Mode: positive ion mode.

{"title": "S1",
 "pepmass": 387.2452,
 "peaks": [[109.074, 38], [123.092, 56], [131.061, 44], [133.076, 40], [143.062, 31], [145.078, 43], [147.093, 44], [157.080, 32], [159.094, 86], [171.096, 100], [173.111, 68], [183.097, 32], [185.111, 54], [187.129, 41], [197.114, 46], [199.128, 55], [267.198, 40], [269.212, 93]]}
Low-mass fragments fit 133.076 C8H9N2+, 123.092 C7H11N2+. Formula: undetermined. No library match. Elutes at 367 s.

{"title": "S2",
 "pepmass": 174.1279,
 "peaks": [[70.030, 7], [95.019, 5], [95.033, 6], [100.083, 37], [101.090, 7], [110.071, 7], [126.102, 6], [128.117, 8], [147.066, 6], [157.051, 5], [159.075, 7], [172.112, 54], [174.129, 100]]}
Ion formula C12H16N+; adduct and structure open. Elutes at 423 s.

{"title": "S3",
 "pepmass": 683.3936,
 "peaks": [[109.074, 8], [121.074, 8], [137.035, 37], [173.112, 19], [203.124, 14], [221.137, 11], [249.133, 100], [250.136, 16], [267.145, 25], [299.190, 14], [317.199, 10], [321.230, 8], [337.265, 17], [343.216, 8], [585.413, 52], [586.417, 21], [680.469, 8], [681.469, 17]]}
Losses from the precursor: H3PO4 to 585.413. Formula: undetermined. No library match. Elutes at 379 s.

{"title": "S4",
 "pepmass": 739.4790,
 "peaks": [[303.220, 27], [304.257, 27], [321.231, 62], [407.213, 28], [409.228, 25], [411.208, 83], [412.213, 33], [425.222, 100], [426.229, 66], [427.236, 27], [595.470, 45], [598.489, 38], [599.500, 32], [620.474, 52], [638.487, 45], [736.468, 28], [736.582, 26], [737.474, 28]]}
Tentative formulas, best first: C36H71N2O11S+ (83% of fragment height). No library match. Elutes at 409 s.

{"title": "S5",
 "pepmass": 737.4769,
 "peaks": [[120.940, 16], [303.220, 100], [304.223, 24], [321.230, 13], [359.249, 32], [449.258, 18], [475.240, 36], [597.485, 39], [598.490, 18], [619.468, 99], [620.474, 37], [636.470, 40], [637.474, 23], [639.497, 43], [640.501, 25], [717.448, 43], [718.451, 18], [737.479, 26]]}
Losses from the precursor: H3PO4 to 639.497. Formula: undetermined. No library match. Elutes at 423 s.

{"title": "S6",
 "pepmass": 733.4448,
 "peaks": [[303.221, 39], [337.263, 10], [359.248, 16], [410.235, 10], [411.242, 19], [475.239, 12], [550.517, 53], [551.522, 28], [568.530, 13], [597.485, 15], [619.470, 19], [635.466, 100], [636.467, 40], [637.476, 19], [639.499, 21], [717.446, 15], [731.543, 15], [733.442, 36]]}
Tentatively the lipid PA 36:5;O (C39H67O9P, [M+Na]+). Elutes at 432 s.

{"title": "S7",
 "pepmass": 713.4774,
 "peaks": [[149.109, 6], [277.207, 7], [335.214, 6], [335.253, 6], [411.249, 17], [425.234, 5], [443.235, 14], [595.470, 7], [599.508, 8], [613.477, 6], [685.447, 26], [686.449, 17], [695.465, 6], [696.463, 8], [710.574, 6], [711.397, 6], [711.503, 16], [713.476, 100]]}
Losses from the precursor: H2O to 695.465, C2H4 to 685.447. Formula: undetermined. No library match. Elutes at 482 s.

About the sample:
Species: Collybia cookei
Mass spectrometer: impact HD
Sample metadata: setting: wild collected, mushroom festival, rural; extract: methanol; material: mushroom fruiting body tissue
Data set: Mount Pisgah Mushrooms 2019 Samples
